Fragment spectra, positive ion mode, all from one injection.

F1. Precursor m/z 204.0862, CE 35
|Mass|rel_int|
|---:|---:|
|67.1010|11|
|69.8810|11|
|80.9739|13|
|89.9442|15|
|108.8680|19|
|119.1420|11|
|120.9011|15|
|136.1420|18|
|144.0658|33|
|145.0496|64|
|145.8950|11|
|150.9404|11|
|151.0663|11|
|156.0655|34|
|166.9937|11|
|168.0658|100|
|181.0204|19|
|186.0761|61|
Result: Ion formula probably C8H14NO5+. Retention 1042 s.
Assigned peaks: 186.0761 C8H12NO4+ | 168.0658 C8H10NO3+ | 156.0655 C7H10NO3+ | 145.0496 C6H9O4+ | 144.0658 C6H10NO3+

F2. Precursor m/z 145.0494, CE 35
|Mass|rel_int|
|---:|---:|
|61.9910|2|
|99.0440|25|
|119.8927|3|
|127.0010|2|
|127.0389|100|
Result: Ion formula C6H9O4+; adduct and structure open. A better scan would help confirm this. Retention 969 s.
Assigned peaks: 127.0389 C6H7O3+ | 99.0440 C5H7O2+

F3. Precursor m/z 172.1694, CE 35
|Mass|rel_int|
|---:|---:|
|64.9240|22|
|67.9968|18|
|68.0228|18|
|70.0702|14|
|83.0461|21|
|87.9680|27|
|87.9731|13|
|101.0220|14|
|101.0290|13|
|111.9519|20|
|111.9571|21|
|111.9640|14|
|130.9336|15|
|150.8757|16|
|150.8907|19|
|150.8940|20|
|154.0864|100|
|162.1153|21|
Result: Ion formula probably C10H22NO+. Much of the strong signal is not assigned to this ion. Retention 1060 s.

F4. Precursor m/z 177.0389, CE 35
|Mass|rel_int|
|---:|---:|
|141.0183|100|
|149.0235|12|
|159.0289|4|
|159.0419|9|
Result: Precursor loses 2 H2O to 141.0183. Tentative formulas, best first: C6H9O6+, score 0.81. The first would be C6H8O6 as [M+H]+. If C6H9O6+: main product ions: 159.0289 C6H7O5+, 141.0183 C6H5O4+. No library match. Retention 1080 s.

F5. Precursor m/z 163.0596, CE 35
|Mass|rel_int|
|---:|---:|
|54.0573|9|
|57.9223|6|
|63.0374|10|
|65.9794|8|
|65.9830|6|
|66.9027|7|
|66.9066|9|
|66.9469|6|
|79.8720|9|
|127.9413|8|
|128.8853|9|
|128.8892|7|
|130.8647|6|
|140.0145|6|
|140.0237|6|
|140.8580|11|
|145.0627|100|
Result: Ion formula probably C6H11O5+. A better scan would help confirm this. Much of the strong signal is not assigned to this ion. Retention 1168 s.

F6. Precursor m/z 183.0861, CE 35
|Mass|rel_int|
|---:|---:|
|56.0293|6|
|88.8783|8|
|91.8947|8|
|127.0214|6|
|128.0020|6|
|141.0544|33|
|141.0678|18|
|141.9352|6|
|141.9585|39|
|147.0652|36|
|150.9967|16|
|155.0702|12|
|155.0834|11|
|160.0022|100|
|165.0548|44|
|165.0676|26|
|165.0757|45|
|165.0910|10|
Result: Ion formula probably C6H15O6+. Much of the strong signal is not assigned to this ion. Retention 931 s.

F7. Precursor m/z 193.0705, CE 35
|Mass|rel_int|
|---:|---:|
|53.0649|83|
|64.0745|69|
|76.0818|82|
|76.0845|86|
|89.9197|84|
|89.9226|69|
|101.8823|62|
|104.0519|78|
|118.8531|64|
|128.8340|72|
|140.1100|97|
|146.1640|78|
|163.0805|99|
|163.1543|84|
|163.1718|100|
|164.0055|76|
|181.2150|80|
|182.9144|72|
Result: Ion formula probably C7H13O6+. Much of the strong signal is not assigned to this ion. Retention 1178 s.

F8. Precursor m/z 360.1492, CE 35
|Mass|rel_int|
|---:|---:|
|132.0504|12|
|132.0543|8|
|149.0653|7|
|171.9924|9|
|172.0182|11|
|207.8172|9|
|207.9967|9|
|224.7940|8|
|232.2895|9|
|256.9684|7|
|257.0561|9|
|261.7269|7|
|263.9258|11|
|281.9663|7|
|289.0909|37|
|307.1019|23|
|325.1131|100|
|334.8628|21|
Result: Ion formula probably C12H26NO11+. Retention 979 s.
Assigned peaks: 325.1131 C12H21O10+ | 307.1019 C12H19O9+ | 289.0909 C12H17O8+

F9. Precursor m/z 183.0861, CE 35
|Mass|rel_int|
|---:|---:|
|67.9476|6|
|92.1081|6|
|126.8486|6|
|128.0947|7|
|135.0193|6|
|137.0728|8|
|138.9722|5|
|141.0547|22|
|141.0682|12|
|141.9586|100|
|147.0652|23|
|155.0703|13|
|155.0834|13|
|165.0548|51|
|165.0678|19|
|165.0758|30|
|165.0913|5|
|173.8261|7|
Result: Ion formula C6H15O6+; adduct and structure open. Much of the strong signal is not assigned to this ion. Retention 1084 s.

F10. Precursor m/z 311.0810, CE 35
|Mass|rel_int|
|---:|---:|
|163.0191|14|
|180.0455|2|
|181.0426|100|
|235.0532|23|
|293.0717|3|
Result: Tentative formulas, best first: C12H15N4O4S+, score 0.74. The first would be C12H14N4O4S as [M+H]+. If C12H15N4O4S+: main product ions: 235.0532 C11H11N2O2S+, 181.0426 C8H9N2OS+. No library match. Retention 1049 s.

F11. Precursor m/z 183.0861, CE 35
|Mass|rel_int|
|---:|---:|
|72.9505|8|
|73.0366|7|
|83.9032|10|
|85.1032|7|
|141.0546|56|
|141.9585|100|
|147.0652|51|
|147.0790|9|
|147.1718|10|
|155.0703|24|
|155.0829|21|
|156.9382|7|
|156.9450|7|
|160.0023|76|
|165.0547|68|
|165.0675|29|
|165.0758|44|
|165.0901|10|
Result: Ion formula C6H15O6+; adduct and structure open. Much of the strong signal is not assigned to this ion. Retention 982 s.

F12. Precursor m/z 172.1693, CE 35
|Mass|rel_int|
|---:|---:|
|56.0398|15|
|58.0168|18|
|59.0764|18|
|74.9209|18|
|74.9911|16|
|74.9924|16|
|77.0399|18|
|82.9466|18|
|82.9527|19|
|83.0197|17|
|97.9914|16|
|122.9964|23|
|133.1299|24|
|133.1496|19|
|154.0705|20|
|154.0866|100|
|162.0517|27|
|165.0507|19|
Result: Ion formula probably C10H22NO+. Much of the strong signal is not assigned to this ion. Retention 1133 s.

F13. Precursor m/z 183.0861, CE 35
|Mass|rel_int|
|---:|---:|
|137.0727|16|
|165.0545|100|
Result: Ion formula probably C6H15O6+. Much of the strong signal is not assigned to this ion. Retention 1137 s.

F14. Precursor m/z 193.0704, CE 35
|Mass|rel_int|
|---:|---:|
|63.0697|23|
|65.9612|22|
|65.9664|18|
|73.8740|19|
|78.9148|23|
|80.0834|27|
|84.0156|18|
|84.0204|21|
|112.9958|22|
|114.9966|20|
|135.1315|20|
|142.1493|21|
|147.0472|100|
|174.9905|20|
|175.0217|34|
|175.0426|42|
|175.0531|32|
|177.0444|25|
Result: Ion formula probably C7H13O6+. A better scan would help confirm this. Much of the strong signal is not assigned to this ion. Retention 975 s.

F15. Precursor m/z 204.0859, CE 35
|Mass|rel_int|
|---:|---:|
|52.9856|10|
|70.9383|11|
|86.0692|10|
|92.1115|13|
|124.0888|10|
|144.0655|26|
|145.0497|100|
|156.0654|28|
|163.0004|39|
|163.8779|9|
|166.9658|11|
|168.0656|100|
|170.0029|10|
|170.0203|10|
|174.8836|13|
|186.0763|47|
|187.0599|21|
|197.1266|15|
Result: Ion formula C8H14NO5+; adduct and structure open. A better scan would help confirm this. Retention 1150 s.
Assigned peaks: 187.0599 C8H11O5+ | 186.0763 C8H12NO4+ | 168.0656 C8H10NO3+ | 156.0654 C7H10NO3+ | 145.0497 C6H9O4+ | 144.0655 C6H10NO3+

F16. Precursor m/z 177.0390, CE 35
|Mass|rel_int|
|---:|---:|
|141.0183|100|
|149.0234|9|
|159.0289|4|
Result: Ion C6H9O6+, likely [M+H]+ of C6H8O6; structure open. Retention 1126 s.
Assigned peaks: 159.0289 C6H7O5+ | 141.0183 C6H5O4+

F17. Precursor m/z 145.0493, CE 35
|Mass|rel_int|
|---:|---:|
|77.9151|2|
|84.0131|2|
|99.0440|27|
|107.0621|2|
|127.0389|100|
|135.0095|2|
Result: Ion formula C6H9O4+; adduct and structure open. A better scan would help confirm this. Retention 1120 s.
Assigned peaks: 127.0389 C6H7O3+ | 99.0440 C5H7O2+

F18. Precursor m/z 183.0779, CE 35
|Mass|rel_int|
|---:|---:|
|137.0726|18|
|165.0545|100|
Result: Ion formula C6H16O4P+; adduct and structure open. Much of the strong signal is not assigned to this ion. The spectrum may be mixed. Retention 1147 s.

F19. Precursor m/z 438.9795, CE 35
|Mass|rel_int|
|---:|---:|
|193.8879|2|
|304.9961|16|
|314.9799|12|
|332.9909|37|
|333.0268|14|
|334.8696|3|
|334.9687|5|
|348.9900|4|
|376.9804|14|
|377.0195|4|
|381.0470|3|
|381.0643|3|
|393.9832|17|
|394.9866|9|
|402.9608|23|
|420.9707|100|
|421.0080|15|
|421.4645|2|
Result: Reads as inorganic or metal-containing ion. Retention 949 s.

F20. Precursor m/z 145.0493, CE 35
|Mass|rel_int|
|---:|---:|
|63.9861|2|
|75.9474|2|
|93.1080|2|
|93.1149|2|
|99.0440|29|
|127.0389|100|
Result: Ion formula C6H9O4+; adduct and structure open. A better scan would help confirm this. Retention 1067 s.
Assigned peaks: 127.0389 C6H7O3+ | 99.0440 C5H7O2+

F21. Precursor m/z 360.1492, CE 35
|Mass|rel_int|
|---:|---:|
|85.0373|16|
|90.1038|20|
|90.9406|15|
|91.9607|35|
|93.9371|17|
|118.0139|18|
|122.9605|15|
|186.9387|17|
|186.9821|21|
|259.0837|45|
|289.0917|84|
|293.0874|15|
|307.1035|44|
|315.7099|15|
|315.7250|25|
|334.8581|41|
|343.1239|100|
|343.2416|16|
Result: Ion formula probably C12H26NO11+. A better scan would help confirm this. Retention 1034 s.

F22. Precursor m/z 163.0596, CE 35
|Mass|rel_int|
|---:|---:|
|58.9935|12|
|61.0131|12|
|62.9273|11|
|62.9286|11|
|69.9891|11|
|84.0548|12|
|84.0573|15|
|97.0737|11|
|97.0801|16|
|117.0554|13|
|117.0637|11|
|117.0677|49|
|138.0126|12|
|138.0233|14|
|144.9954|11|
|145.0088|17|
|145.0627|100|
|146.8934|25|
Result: Ion formula probably C6H11O5+. This ion alone may not settle the call. Much of the strong signal is not assigned to this ion. Retention 1011 s.

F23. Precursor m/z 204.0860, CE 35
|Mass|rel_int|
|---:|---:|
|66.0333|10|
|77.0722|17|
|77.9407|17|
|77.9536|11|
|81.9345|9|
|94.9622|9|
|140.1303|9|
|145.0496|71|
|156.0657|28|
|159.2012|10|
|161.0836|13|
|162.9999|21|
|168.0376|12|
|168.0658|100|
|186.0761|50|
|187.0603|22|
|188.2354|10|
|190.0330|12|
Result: Ion formula probably C8H14NO5+. Retention 1098 s.
Assigned peaks: 187.0603 C8H11O5+ | 186.0761 C8H12NO4+ | 168.0658 C8H10NO3+ | 156.0657 C7H10NO3+ | 145.0496 C6H9O4+ | 66.0333 C4H4N+

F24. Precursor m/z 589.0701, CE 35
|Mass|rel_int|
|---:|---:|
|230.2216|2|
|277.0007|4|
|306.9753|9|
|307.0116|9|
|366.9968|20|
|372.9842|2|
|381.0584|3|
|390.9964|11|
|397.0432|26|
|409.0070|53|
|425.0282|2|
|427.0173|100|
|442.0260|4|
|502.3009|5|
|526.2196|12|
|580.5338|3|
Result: Precursor loses C6H10O5 to 427.0173, C6H12O6 to 409.0070. No formula scored well. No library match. Retention 945 s.

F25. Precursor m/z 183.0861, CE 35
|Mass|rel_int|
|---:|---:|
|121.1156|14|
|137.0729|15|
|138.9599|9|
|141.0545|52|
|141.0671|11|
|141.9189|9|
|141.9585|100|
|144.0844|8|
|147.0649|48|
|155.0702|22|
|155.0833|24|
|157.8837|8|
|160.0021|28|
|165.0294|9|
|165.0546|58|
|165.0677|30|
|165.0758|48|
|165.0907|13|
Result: Ion formula C6H15O6+; adduct and structure open. Much of the strong signal is not assigned to this ion. Retention 1031 s.

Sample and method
Listed for the study as a whole: Petroselinum crispum, blank sample
Mass spectrometer: LTQ-FT (Thermo Fisher Scientific)
Sample: tissue: shoot; organism: Petroselinum crispum; treatment: greenhouse grown, 15N labeled
Data set: LC-MS analysis of parsley
